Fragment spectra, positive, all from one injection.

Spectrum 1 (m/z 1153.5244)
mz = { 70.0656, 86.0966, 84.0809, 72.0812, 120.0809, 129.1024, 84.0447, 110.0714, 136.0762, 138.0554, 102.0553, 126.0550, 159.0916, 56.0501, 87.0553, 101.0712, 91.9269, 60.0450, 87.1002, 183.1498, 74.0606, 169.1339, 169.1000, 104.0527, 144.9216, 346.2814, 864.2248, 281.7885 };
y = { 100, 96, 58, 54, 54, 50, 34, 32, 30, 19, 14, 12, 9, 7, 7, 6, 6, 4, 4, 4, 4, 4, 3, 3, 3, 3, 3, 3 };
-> By mass alone: 159.0916 C10H11N2+, 138.0554 C7H8NO2+, 136.0762 C8H10NO+, 129.1024 C6H13N2O+, 126.0550 C6H8NO2+, 120.0809 C8H10N+, 110.0714 C5H8N3+, 102.0553 C4H8NO2+, 101.0712 C4H9N2O+, 87.0553 C3H7N2O+, 86.0966 C5H12N+, 84.0809 C5H10N+, 84.0447 C4H6NO+, 72.0812 C4H10N+, 70.0656 C4H8N+, 56.0501 C3H6N+. Often a marker: 136.0762 (tyrosine immonium), 120.0809 (phenylalanine immonium), 110.0714 (histidine immonium); isomers are possible. No confident formula. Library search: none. Eluted at 5.1 min.

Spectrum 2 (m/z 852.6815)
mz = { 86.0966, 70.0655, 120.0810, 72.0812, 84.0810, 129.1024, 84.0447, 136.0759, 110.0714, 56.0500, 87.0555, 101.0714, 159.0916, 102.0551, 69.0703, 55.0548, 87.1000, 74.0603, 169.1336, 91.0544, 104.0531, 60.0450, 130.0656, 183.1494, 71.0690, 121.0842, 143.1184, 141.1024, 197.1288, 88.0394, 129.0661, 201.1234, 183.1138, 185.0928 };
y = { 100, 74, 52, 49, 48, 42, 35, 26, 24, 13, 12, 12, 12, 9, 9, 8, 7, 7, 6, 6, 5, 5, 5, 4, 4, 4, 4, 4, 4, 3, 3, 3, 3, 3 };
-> By mass alone: 159.0916 C10H11N2+, 136.0759 C8H10NO+, 129.1024 C6H13N2O+, 120.0810 C8H10N+, 110.0714 C5H8N3+, 102.0551 C4H8NO2+, 101.0714 C4H9N2O+, 91.0544 C7H7+, 87.0555 C3H7N2O+, 86.0966 C5H12N+, 84.0810 C5H10N+, 84.0447 C4H6NO+, 74.0603 C3H8NO+, 72.0812 C4H10N+, 70.0655 C4H8N+, 69.0703 C5H9+, 56.0500 C3H6N+, 55.0548 C4H7+. Often a marker: 136.0759 (tyrosine immonium), 120.0810 (phenylalanine immonium), 110.0714 (histidine immonium); isomers are possible. No confident formula. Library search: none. Eluted at 5.2 min.

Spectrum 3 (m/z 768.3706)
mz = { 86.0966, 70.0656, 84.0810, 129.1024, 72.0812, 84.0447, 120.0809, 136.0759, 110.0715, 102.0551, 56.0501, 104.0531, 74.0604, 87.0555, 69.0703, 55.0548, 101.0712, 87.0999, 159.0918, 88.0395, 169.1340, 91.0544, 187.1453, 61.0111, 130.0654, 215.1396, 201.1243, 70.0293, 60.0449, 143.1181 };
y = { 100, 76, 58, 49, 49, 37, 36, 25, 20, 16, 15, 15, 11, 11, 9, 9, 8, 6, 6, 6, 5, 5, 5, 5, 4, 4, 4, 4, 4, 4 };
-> By mass alone: 159.0918 C10H11N2+, 136.0759 C8H10NO+, 129.1024 C6H13N2O+, 120.0809 C8H10N+, 110.0715 C5H8N3+, 102.0551 C4H8NO2+, 101.0712 C4H9N2O+, 88.0395 C3H6NO2+, 87.0555 C3H7N2O+, 86.0966 C5H12N+, 84.0810 C5H10N+, 84.0447 C4H6NO+, 74.0604 C3H8NO+, 72.0812 C4H10N+, 70.0656 C4H8N+, 69.0703 C5H9+, 56.0501 C3H6N+, 55.0548 C4H7+. Often a marker: 136.0759 (tyrosine immonium), 120.0809 (phenylalanine immonium), 110.0715 (histidine immonium); isomers are possible. No confident formula. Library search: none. Eluted at 5.2 min.

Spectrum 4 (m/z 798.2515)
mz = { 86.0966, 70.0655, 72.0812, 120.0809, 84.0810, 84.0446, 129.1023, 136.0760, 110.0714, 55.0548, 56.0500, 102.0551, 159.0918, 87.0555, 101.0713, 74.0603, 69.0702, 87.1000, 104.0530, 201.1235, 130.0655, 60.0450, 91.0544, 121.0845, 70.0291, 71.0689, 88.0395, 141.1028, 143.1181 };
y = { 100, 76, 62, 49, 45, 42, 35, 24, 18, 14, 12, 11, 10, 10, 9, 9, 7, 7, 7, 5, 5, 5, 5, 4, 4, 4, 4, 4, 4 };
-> By mass alone: 159.0918 C10H11N2+, 136.0760 C8H10NO+, 129.1023 C6H13N2O+, 120.0809 C8H10N+, 110.0714 C5H8N3+, 102.0551 C4H8NO2+, 101.0713 C4H9N2O+, 87.0555 C3H7N2O+, 86.0966 C5H12N+, 84.0810 C5H10N+, 84.0446 C4H6NO+, 74.0603 C3H8NO+, 72.0812 C4H10N+, 70.0655 C4H8N+, 69.0702 C5H9+, 56.0500 C3H6N+, 55.0548 C4H7+. Often a marker: 136.0760 (tyrosine immonium), 120.0809 (phenylalanine immonium), 110.0714 (histidine immonium); isomers are possible. No confident formula. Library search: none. Eluted at 5.2 min.

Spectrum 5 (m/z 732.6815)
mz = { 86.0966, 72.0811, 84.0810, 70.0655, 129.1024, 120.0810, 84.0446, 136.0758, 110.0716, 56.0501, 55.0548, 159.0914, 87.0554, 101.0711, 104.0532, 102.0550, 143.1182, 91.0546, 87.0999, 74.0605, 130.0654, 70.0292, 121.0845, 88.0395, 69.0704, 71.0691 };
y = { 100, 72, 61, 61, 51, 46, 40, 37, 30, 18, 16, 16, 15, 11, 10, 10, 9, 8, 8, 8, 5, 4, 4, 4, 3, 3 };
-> By mass alone: 159.0914 C10H11N2+, 143.1182 C7H15N2O+, 136.0758 C8H10NO+, 129.1024 C6H13N2O+, 120.0810 C8H10N+, 110.0716 C5H8N3+, 102.0550 C4H8NO2+, 101.0711 C4H9N2O+, 91.0546 C7H7+, 87.0554 C3H7N2O+, 86.0966 C5H12N+, 84.0810 C5H10N+, 84.0446 C4H6NO+, 74.0605 C3H8NO+, 72.0811 C4H10N+, 70.0655 C4H8N+, 56.0501 C3H6N+, 55.0548 C4H7+. Often a marker: 159.0914 (tryptophan immonium), 136.0758 (tyrosine immonium), 120.0810 (phenylalanine immonium); isomers are possible. Candidate ion formulas, none certain: C42H90N3O6+ (94% of fragment height). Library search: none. Eluted at 5.3 min.

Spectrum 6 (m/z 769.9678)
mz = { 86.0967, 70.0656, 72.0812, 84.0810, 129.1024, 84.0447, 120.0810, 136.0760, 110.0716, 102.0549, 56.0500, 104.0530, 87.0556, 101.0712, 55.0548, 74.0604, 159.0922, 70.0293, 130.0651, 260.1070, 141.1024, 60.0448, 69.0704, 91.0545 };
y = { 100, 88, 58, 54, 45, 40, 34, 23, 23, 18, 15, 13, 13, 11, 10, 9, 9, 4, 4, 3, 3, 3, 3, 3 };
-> By mass alone: 159.0922 C10H11N2+, 136.0760 C8H10NO+, 129.1024 C6H13N2O+, 120.0810 C8H10N+, 110.0716 C5H8N3+, 102.0549 C4H8NO2+, 101.0712 C4H9N2O+, 87.0556 C3H7N2O+, 86.0967 C5H12N+, 84.0810 C5H10N+, 84.0447 C4H6NO+, 74.0604 C3H8NO+, 72.0812 C4H10N+, 70.0656 C4H8N+, 56.0500 C3H6N+, 55.0548 C4H7+. Often a marker: 136.0760 (tyrosine immonium), 120.0810 (phenylalanine immonium), 110.0716 (histidine immonium); isomers are possible. No confident formula. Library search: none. Eluted at 5.4 min.

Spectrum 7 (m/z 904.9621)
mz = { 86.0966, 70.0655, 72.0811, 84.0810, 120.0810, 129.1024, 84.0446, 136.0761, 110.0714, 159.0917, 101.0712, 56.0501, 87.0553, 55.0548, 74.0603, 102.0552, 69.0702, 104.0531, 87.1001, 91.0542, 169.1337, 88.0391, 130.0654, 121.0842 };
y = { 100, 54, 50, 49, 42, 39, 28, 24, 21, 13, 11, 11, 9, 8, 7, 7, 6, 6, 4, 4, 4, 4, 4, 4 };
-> By mass alone: 159.0917 C10H11N2+, 136.0761 C8H10NO+, 129.1024 C6H13N2O+, 120.0810 C8H10N+, 110.0714 C5H8N3+, 102.0552 C4H8NO2+, 101.0712 C4H9N2O+, 87.0553 C3H7N2O+, 86.0966 C5H12N+, 84.0810 C5H10N+, 84.0446 C4H6NO+, 74.0603 C3H8NO+, 72.0811 C4H10N+, 70.0655 C4H8N+, 69.0702 C5H9+, 56.0501 C3H6N+, 55.0548 C4H7+. Often a marker: 136.0761 (tyrosine immonium), 120.0810 (phenylalanine immonium), 110.0714 (histidine immonium); isomers are possible. No confident formula. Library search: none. Eluted at 5.4 min.

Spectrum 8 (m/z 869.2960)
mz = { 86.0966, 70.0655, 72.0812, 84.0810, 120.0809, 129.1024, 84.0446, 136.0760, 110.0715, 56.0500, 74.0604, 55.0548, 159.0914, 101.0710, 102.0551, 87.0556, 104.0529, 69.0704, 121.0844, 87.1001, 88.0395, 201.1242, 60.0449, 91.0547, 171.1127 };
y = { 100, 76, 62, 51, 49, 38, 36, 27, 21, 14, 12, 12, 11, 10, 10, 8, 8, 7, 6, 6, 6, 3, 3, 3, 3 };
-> By mass alone: 159.0914 C10H11N2+, 136.0760 C8H10NO+, 129.1024 C6H13N2O+, 120.0809 C8H10N+, 110.0715 C5H8N3+, 102.0551 C4H8NO2+, 101.0710 C4H9N2O+, 88.0395 C3H6NO2+, 87.0556 C3H7N2O+, 86.0966 C5H12N+, 84.0810 C5H10N+, 84.0446 C4H6NO+, 74.0604 C3H8NO+, 72.0812 C4H10N+, 70.0655 C4H8N+, 69.0704 C5H9+, 56.0500 C3H6N+, 55.0548 C4H7+. Often a marker: 136.0760 (tyrosine immonium), 120.0809 (phenylalanine immonium), 110.0715 (histidine immonium); isomers are possible. No confident formula. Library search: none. Eluted at 5.4 min.

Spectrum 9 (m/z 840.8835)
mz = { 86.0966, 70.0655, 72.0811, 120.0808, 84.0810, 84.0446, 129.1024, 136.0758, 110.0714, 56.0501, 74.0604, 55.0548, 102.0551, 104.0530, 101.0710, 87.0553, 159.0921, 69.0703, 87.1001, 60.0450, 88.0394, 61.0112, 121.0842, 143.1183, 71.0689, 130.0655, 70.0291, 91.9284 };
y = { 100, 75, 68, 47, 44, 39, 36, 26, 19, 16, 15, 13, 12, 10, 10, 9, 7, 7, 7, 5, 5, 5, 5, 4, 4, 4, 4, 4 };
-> By mass alone: 159.0921 C10H11N2+, 136.0758 C8H10NO+, 129.1024 C6H13N2O+, 120.0808 C8H10N+, 110.0714 C5H8N3+, 102.0551 C4H8NO2+, 101.0710 C4H9N2O+, 87.0553 C3H7N2O+, 86.0966 C5H12N+, 84.0810 C5H10N+, 84.0446 C4H6NO+, 74.0604 C3H8NO+, 72.0811 C4H10N+, 70.0655 C4H8N+, 69.0703 C5H9+, 60.0450 C2H6NO+, 56.0501 C3H6N+, 55.0548 C4H7+. Often a marker: 136.0758 (tyrosine immonium), 120.0808 (phenylalanine immonium), 110.0714 (histidine immonium); isomers are possible. No confident formula. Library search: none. Eluted at 5.5 min.

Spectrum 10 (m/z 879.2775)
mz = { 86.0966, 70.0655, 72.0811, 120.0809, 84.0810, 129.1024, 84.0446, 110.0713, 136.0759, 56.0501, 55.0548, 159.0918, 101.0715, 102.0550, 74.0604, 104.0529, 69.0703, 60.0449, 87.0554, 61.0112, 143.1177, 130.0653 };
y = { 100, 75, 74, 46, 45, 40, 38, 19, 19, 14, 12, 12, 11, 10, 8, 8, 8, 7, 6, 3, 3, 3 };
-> By mass alone: 159.0918 C10H11N2+, 136.0759 C8H10NO+, 129.1024 C6H13N2O+, 120.0809 C8H10N+, 110.0713 C5H8N3+, 102.0550 C4H8NO2+, 101.0715 C4H9N2O+, 87.0554 C3H7N2O+, 86.0966 C5H12N+, 84.0810 C5H10N+, 84.0446 C4H6NO+, 74.0604 C3H8NO+, 72.0811 C4H10N+, 70.0655 C4H8N+, 69.0703 C5H9+, 60.0449 C2H6NO+, 56.0501 C3H6N+, 55.0548 C4H7+. Often a marker: 136.0759 (tyrosine immonium), 120.0809 (phenylalanine immonium), 110.0713 (histidine immonium); isomers are possible. No confident formula. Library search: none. Eluted at 5.5 min.

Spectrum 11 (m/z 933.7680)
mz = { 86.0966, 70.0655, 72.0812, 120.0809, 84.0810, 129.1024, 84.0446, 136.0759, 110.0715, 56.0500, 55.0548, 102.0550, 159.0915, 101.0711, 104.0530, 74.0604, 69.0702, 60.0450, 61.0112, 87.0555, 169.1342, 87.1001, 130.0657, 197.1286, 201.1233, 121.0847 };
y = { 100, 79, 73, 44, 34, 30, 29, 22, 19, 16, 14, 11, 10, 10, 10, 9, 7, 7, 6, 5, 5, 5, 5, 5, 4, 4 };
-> By mass alone: 169.1342 C9H17N2O+, 159.0915 C10H11N2+, 136.0759 C8H10NO+, 130.0657 C9H8N+, 129.1024 C6H13N2O+, 120.0809 C8H10N+, 110.0715 C5H8N3+, 102.0550 C4H8NO2+, 101.0711 C4H9N2O+, 87.0555 C3H7N2O+, 86.0966 C5H12N+, 84.0810 C5H10N+, 84.0446 C4H6NO+, 74.0604 C3H8NO+, 72.0812 C4H10N+, 70.0655 C4H8N+, 69.0702 C5H9+, 60.0450 C2H6NO+, 56.0500 C3H6N+, 55.0548 C4H7+. Often a marker: 136.0759 (tyrosine immonium), 120.0809 (phenylalanine immonium), 110.0715 (histidine immonium); isomers are possible. No confident formula. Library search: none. Eluted at 5.6 min.

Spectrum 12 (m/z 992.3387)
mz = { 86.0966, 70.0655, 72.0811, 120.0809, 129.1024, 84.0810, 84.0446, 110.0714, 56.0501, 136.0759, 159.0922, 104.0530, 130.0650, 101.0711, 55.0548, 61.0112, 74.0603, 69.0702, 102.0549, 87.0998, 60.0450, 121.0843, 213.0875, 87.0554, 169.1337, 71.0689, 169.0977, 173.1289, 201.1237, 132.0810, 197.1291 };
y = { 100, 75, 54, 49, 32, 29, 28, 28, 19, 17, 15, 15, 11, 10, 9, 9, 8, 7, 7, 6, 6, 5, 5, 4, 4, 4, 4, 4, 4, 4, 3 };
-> By mass alone: 159.0922 C10H11N2+, 136.0759 C8H10NO+, 130.0650 C9H8N+, 129.1024 C6H13N2O+, 120.0809 C8H10N+, 110.0714 C5H8N3+, 102.0549 C4H8NO2+, 101.0711 C4H9N2O+, 86.0966 C5H12N+, 84.0810 C5H10N+, 84.0446 C4H6NO+, 74.0603 C3H8NO+, 72.0811 C4H10N+, 70.0655 C4H8N+, 69.0702 C5H9+, 60.0450 C2H6NO+, 56.0501 C3H6N+, 55.0548 C4H7+. Often a marker: 159.0922 (tryptophan immonium), 136.0759 (tyrosine immonium), 120.0809 (phenylalanine immonium); isomers are possible. No confident formula. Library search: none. Eluted at 5.6 min.

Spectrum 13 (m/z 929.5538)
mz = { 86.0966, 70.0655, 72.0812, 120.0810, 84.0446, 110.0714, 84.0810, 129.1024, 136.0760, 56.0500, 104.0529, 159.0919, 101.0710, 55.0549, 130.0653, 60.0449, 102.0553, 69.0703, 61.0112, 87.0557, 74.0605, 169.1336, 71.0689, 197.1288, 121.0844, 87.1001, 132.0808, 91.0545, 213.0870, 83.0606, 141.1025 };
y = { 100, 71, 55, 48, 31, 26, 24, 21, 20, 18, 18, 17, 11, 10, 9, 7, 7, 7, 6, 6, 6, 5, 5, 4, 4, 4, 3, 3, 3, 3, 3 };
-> By mass alone: 159.0919 C10H11N2+, 136.0760 C8H10NO+, 130.0653 C9H8N+, 129.1024 C6H13N2O+, 120.0810 C8H10N+, 110.0714 C5H8N3+, 102.0553 C4H8NO2+, 101.0710 C4H9N2O+, 87.0557 C3H7N2O+, 86.0966 C5H12N+, 84.0810 C5H10N+, 84.0446 C4H6NO+, 74.0605 C3H8NO+, 72.0812 C4H10N+, 70.0655 C4H8N+, 69.0703 C5H9+, 60.0449 C2H6NO+, 56.0500 C3H6N+, 55.0549 C4H7+. Often a marker: 159.0919 (tryptophan immonium), 136.0760 (tyrosine immonium), 120.0810 (phenylalanine immonium); isomers are possible. No confident formula. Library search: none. Eluted at 5.6 min.

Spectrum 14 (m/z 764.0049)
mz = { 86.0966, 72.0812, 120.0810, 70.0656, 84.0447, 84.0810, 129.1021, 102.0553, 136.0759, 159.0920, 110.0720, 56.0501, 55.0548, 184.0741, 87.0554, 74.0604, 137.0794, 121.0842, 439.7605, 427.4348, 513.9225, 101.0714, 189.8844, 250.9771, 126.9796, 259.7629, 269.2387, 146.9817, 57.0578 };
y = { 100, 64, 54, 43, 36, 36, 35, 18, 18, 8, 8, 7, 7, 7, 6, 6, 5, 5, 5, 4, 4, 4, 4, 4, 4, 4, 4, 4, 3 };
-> By mass alone: 159.0920 C10H11N2+, 136.0759 C8H10NO+, 120.0810 C8H10N+, 102.0553 C4H8NO2+, 87.0554 C3H7N2O+, 86.0966 C5H12N+, 84.0810 C5H10N+, 84.0447 C4H6NO+, 74.0604 C3H8NO+, 72.0812 C4H10N+, 70.0656 C4H8N+, 56.0501 C3H6N+, 55.0548 C4H7+. Often a marker: 136.0759 (tyrosine immonium), 120.0810 (phenylalanine immonium), 84.0810 (lysine or pipecolate immonium); isomers are possible. No confident formula. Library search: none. Eluted at 5.9 min.

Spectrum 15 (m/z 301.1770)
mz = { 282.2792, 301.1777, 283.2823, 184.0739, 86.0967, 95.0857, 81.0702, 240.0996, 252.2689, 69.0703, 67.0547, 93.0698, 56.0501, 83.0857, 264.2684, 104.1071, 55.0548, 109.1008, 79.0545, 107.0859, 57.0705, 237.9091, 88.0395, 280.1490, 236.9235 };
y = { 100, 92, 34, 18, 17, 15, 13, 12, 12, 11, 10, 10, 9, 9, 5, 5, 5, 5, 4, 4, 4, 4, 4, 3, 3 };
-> By mass alone: 104.1071 C5H14NO+, 95.0857 C7H11+, 93.0698 C7H9+, 86.0967 C5H12N+, 83.0857 C6H11+, 81.0702 C6H9+, 69.0703 C5H9+, 67.0547 C5H7+, 56.0501 C3H6N+. No confident formula. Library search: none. Eluted at 6.0 min.
